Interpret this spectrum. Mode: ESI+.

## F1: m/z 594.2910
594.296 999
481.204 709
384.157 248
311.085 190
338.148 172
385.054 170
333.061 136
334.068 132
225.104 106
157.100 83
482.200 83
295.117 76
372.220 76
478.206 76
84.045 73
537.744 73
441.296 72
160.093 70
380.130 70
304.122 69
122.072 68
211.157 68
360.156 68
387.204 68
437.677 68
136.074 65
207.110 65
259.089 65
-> Low-mass fragments fit 157.100 C12H13+, 84.045 C4H6NO+. No formula scored well. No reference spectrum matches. Observed at 202 s.

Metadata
Species: Bifidobacterium longum
Acquired on: maXis
Study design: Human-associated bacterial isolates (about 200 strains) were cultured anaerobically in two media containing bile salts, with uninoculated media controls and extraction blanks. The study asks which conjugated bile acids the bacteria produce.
Time: 72 h anaerobic incubation
Strain: Bifidobacterium longum subsp. longum 35B
Material: bacterial culture
Method: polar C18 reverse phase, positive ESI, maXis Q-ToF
Extract: methanol
Medium: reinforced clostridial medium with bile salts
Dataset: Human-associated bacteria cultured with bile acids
